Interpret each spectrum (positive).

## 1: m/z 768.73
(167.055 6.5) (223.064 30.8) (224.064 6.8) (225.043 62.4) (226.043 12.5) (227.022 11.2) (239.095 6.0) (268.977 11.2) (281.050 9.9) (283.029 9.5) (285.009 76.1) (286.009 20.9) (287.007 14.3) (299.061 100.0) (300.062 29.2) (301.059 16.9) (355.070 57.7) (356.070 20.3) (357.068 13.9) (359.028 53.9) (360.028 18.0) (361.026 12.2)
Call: Reads as siloxane background ion. (p = 0.95). RT = 63.6 min

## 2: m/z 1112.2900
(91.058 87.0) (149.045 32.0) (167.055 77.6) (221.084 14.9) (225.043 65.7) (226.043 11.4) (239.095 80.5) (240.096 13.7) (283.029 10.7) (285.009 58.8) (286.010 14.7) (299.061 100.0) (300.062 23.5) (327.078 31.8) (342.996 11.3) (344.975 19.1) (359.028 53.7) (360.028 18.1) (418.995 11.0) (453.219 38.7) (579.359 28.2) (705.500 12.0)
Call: Reads as siloxane background ion. (p = 0.95). RT = 63.6 min

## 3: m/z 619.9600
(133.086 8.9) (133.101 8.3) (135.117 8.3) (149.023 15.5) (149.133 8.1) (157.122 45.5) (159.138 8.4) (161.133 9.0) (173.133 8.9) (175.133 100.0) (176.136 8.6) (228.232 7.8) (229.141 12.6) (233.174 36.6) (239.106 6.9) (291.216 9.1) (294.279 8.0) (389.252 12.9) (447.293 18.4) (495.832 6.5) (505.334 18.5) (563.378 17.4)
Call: Low-mass fragments fit 149.133 C11H17+, 135.117 C10H15+. RT = 63.7 min

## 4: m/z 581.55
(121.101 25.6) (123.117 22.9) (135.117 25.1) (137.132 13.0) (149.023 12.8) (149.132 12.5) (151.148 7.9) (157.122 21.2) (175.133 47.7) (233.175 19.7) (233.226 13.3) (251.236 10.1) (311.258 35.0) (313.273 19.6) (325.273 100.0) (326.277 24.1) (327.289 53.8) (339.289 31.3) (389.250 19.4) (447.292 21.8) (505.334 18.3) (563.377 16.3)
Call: Low-mass fragments fit 137.132 C10H17+, 123.117 C9H15+, 121.101 C9H13+. RT = 63.8 min

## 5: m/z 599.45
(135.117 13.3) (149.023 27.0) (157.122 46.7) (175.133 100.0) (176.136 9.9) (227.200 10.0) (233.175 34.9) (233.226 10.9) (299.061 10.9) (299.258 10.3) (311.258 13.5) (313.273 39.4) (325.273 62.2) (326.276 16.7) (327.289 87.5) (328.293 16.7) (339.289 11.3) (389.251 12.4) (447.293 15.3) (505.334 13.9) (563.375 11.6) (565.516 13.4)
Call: Low-mass fragments fit 135.117 C10H15+. RT = 63.6 min

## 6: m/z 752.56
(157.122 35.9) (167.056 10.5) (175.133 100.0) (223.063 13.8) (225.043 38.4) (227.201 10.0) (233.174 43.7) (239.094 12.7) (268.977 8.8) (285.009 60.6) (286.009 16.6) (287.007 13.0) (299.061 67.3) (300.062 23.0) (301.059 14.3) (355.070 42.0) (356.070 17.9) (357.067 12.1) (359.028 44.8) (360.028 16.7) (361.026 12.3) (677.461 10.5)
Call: Reads as siloxane background ion. (p = 0.95). RT = 63.5 min

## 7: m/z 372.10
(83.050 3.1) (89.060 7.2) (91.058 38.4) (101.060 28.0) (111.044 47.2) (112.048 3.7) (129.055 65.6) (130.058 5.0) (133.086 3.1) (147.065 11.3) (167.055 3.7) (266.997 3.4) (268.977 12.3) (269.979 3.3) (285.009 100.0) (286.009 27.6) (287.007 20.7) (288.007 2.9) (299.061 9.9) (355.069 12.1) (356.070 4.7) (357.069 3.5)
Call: Low-mass fragments fit 111.044 C6H7O2+, 101.060 C5H9O2+, 89.060 C4H9O2+. RT = 63.6 min

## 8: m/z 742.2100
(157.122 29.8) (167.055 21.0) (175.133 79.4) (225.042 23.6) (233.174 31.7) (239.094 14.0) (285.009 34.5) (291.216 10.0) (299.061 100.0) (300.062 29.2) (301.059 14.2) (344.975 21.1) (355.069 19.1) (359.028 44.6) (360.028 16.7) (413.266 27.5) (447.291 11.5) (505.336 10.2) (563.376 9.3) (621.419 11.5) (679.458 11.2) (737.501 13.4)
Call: Reads as siloxane background ion. (p = 0.95). RT = 63.6 min

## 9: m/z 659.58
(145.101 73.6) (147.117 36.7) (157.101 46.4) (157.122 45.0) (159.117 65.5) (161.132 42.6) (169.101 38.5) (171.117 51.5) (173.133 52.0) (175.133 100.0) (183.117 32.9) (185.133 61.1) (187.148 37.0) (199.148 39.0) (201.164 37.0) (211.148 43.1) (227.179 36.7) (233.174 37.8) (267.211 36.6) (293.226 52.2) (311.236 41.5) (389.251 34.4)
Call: Low-mass fragments fit 173.133 C13H17+, 157.101 C12H13+, 147.117 C11H15+. RT = 63.5 min

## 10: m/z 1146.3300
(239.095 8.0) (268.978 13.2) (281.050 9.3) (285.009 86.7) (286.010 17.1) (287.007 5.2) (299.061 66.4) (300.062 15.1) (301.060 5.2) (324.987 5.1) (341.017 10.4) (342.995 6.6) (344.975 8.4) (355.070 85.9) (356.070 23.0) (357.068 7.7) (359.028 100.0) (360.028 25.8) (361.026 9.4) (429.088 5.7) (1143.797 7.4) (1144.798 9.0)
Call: Reads as siloxane background ion. (p = 0.95). RT = 63.6 min

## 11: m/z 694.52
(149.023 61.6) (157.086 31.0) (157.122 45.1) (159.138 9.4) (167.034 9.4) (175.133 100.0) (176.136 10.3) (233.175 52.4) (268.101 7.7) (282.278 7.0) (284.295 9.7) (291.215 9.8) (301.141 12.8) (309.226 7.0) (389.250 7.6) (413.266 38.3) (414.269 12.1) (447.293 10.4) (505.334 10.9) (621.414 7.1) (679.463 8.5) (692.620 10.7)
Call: Low-mass fragments fit 159.138 C9H19O2+, 157.086 C8H13O3+. RT = 63.7 min

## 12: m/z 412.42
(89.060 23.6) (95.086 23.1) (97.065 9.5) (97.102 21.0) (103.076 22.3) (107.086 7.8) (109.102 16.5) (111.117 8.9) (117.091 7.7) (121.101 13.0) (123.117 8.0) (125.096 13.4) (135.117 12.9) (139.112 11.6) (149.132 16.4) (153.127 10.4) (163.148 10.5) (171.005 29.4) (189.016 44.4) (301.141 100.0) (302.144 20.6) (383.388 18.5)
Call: Low-mass fragments fit 135.117 C10H15+, 123.117 C9H15+, 121.101 C9H13+, 111.117 C8H15+, 109.102 C8H13+, 107.086 C8H11+, 103.076 C5H11O2+, 97.102 C7H13+, 97.065 C6H9O+, 95.086 C7H11+, 89.060 C4H9O2+. RT = 63.8 min

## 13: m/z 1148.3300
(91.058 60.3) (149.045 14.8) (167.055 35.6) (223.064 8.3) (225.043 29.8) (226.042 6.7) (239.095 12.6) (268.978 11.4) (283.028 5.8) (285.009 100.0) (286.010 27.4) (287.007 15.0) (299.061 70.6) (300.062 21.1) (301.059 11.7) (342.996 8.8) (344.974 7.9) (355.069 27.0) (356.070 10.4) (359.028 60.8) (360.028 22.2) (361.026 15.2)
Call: Reads as siloxane background ion. (p = 0.95). RT = 63.6 min

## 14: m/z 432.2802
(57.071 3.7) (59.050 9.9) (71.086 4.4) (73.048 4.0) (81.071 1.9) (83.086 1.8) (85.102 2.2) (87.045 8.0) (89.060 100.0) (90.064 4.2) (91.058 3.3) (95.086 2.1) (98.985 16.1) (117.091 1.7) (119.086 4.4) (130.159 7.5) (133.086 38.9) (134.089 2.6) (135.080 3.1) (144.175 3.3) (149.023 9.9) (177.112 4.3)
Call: Low-mass fragments fit 130.159 C8H20N+, 89.060 C4H9O2+, 87.045 C4H7O2+, 59.050 C3H7O+. RT = 63.8 min

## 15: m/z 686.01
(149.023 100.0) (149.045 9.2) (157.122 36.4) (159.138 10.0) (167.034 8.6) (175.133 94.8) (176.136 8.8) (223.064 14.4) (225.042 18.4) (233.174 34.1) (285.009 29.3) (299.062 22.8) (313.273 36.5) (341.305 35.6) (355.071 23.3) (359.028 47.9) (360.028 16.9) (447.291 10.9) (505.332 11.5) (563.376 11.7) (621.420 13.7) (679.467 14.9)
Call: No annotation. RT = 63.6 min

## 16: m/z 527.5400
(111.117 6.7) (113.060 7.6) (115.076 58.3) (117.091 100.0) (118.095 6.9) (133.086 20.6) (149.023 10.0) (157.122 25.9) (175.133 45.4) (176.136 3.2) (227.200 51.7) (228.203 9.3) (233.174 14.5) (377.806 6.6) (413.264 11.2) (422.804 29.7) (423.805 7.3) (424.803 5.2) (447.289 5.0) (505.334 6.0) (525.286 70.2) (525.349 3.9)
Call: Low-mass fragments fit 117.091 C6H13O2+, 115.076 C6H11O2+, 113.060 C6H9O2+, 111.117 C8H15+. RT = 63.6 min

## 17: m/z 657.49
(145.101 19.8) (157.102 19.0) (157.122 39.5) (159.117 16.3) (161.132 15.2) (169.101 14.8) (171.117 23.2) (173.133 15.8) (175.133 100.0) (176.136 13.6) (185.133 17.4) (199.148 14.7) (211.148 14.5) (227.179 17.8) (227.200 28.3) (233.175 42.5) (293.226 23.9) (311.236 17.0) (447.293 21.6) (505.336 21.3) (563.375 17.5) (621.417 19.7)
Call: Low-mass fragments fit 159.117 C12H15+, 157.102 C12H13+, 145.101 C11H13+. RT = 63.6 min

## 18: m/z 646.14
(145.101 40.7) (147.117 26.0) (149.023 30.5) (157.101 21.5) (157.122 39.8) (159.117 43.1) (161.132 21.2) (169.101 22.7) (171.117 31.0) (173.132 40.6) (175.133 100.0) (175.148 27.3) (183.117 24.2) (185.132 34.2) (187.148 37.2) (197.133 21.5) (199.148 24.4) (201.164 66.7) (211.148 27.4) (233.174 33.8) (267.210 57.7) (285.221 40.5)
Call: Low-mass fragments fit 157.101 C12H13+. RT = 63.8 min

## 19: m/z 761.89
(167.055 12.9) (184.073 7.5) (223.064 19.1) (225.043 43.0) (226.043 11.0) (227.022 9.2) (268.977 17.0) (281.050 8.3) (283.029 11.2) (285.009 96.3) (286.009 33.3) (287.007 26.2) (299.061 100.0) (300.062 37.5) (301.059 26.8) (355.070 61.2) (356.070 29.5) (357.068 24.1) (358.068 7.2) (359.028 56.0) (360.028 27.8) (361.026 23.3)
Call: Reads as siloxane background ion. (p = 0.95). RT = 63.6 min

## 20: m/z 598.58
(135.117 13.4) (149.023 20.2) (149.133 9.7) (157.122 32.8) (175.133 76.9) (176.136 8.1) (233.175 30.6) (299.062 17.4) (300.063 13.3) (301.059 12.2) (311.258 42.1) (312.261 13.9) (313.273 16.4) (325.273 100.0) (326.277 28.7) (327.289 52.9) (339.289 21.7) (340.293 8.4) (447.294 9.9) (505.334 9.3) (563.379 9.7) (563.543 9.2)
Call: Low-mass fragments fit 149.133 C11H17+, 135.117 C10H15+. RT = 63.8 min

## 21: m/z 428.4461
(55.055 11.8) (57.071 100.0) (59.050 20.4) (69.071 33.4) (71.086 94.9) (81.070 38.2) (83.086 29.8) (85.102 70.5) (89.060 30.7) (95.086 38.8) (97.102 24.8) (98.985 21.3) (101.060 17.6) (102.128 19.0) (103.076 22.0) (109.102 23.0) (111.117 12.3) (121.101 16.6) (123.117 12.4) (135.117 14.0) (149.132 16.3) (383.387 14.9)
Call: Low-mass fragments fit 135.117 C10H15+, 123.117 C9H15+, 121.101 C9H13+, 111.117 C8H15+, 109.102 C8H13+, 103.076 C5H11O2+, 102.128 C6H16N+, 101.060 C5H9O2+, 97.102 C7H13+, 95.086 C7H11+, 89.060 C4H9O2+, 85.102 C6H13+, 83.086 C6H11+, 81.070 C6H9+, 71.086 C5H11+, 69.071 C5H9+, 59.050 C3H7O+, 57.071 C4H9+, 55.055 C4H7+. RT = 63.8 min

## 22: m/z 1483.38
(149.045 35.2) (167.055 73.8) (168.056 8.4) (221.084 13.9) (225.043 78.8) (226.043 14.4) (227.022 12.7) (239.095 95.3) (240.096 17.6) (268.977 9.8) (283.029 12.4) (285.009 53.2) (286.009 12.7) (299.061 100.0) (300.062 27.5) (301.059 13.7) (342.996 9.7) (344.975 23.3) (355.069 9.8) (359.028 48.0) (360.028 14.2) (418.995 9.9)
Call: Reads as siloxane background ion. (p = 0.95). RT = 63.7 min

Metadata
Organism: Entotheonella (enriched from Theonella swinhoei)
Instrument: Q Exactive
Preparation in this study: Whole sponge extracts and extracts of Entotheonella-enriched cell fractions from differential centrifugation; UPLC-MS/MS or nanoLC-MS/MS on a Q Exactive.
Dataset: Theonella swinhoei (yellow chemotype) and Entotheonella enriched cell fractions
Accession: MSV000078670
